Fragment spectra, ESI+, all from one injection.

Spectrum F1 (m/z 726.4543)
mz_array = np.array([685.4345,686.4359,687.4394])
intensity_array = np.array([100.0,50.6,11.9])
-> Tentative formulas, best first: C42H64NO9+ (score 0.10, explains 85%). Retention time: 9.9 min.

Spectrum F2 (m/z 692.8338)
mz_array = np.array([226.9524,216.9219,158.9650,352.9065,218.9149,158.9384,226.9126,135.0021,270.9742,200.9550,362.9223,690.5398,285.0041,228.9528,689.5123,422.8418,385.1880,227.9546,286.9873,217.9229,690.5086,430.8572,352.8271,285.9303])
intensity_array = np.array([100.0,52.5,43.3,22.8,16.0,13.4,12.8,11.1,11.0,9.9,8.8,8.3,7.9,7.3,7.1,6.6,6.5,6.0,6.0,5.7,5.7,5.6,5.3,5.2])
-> Reads as inorganic or metal-containing ion. Retention time: 10.0 min.

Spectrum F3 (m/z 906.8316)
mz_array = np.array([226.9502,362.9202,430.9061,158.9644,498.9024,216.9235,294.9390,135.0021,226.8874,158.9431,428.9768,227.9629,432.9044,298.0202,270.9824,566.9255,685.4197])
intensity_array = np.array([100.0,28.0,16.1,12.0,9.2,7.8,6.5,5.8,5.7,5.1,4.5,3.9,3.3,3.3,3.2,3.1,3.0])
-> Reads as salt cluster ion (C13H13O26Na14+). A better scan would help confirm this. Retention time: 10.0 min.

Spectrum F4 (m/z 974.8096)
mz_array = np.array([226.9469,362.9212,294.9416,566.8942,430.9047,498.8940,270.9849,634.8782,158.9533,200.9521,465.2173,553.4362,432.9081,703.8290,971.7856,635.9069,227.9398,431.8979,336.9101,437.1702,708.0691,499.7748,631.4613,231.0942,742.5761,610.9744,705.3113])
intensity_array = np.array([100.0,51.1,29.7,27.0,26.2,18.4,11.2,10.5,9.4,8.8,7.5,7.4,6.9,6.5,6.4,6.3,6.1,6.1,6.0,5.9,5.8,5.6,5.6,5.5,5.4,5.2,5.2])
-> Best ion formula, uncertain: C63H108NO6+. A better scan would help confirm this. Some main peaks are unassigned, so the spectrum may be mixed. Retention time: 10.1 min.

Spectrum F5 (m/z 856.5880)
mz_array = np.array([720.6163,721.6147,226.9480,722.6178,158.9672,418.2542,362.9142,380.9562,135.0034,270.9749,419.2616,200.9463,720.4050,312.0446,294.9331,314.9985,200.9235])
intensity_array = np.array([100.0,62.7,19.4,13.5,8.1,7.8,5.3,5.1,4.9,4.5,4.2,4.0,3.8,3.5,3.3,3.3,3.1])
label = ["","C46H82NaO4+","","","","","","","","","","","","","","",""]
-> Tentatively the lipid PC 40:6 (C48H84NO8P, [M+Na]+). This ion alone may not settle the call. Retention time: 10.2 min.

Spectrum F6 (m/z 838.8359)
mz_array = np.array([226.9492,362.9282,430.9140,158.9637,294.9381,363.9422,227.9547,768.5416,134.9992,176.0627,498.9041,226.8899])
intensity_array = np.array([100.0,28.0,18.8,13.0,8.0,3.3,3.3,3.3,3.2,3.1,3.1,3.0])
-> Reads as salt cluster ion (C12H8O20F6Na11+). Retention time: 10.2 min.

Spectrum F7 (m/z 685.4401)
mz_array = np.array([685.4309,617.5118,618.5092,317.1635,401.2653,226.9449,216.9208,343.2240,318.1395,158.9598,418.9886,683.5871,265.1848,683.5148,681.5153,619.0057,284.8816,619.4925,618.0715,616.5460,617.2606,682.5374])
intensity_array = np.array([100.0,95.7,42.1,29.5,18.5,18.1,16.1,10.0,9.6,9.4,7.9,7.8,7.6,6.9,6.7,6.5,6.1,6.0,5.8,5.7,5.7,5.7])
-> Reads as siloxane background ion. A better scan would help confirm this. Retention time: 10.4 min.

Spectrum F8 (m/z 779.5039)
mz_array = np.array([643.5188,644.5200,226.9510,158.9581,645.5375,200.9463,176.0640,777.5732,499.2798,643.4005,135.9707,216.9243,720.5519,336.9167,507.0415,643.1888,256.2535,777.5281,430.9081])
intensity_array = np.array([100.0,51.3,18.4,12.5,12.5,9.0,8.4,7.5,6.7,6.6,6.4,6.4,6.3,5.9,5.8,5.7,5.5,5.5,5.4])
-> Best ion formula, uncertain: C42H77KO8P+. This ion alone may not settle the call. Retention time: 10.4 min.

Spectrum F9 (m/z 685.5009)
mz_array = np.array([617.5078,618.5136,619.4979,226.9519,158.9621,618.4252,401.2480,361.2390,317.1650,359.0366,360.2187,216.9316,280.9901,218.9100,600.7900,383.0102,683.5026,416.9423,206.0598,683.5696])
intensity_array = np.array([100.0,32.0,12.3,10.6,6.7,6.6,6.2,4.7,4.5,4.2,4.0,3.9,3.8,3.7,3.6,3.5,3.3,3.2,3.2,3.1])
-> Reads as siloxane background ion. A better scan would help confirm this. Retention time: 10.4 min.

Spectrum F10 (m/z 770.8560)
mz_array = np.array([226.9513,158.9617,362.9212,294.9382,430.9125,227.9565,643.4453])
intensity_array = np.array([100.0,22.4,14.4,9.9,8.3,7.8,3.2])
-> Reads as salt cluster ion (C11H7O18F6Na10+). A better scan would help confirm this. Retention time: 10.5 min.

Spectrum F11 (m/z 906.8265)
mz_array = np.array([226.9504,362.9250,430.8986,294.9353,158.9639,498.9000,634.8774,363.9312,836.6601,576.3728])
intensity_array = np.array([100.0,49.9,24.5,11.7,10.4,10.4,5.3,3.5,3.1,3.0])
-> Reads as salt cluster ion (C13H13O26Na14+). A better scan would help confirm this. Retention time: 10.6 min.

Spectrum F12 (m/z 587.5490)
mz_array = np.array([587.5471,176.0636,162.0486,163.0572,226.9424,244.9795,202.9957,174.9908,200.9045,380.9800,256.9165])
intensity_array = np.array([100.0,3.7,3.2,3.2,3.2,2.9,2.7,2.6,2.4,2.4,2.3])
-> Reads as inorganic or metal-containing ion. A better scan would help confirm this. Retention time: 10.6 min.

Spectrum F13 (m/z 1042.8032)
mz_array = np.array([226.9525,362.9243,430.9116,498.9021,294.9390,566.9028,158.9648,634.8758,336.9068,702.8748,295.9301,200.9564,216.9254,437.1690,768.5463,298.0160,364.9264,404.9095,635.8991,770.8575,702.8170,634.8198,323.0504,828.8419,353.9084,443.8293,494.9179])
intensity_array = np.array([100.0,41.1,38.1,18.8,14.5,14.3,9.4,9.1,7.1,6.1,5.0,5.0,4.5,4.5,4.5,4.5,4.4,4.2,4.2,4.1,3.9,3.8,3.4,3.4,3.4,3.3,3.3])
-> Reads as salt cluster ion (C15H11O26F6Na14+). Retention time: 10.7 min.

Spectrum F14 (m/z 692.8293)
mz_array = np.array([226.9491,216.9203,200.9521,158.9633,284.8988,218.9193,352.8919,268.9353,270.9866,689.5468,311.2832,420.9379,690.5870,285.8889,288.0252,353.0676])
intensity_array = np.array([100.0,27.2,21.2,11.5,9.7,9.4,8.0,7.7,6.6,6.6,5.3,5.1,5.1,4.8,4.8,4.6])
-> Reads as inorganic or metal-containing ion. Retention time: 10.7 min.

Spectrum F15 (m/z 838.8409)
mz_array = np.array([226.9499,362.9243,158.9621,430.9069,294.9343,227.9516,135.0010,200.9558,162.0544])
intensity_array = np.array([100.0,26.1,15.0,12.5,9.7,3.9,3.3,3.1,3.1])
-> Reads as salt cluster ion (C12H8O20F6Na11+). Retention time: 10.7 min.

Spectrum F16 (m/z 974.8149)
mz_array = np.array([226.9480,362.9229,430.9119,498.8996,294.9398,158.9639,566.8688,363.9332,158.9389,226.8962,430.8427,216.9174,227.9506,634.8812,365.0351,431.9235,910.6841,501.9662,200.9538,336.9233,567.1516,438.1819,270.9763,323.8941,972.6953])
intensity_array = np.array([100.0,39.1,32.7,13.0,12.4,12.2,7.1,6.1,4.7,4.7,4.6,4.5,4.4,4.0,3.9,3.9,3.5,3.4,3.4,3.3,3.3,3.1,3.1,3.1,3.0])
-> Reads as salt cluster ion (C14H14O28Na15+). Retention time: 10.7 min.

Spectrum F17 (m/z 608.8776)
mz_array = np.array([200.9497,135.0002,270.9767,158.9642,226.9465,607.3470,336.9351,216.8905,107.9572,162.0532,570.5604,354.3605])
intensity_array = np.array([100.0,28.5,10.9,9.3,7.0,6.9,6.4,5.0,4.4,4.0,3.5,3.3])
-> Reads as inorganic or metal-containing ion. Retention time: 10.8 min.

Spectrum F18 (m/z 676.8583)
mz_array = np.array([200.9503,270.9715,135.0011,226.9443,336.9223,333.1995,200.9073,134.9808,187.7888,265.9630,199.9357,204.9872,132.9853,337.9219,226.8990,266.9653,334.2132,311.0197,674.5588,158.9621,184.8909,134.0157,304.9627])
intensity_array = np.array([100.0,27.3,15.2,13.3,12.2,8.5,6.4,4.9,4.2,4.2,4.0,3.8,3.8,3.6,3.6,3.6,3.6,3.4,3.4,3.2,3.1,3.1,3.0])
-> Reads as inorganic or metal-containing ion. Retention time: 10.8 min.

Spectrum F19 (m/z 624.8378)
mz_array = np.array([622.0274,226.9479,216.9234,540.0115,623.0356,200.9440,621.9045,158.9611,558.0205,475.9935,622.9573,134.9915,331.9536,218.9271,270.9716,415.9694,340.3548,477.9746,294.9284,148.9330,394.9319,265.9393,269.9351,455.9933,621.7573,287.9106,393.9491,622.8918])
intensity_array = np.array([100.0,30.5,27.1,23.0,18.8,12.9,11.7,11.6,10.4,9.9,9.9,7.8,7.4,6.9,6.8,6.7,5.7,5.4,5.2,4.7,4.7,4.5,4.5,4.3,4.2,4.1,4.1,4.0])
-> Reads as inorganic or metal-containing ion. A better scan would help confirm this. Retention time: 11.0 min.

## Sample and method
Source given for the study: animalia
Acquired on: maXis
Preparation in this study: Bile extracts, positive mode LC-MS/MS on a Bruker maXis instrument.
Method: positive mode LC-MS/MS, maXis
Material: bile
Data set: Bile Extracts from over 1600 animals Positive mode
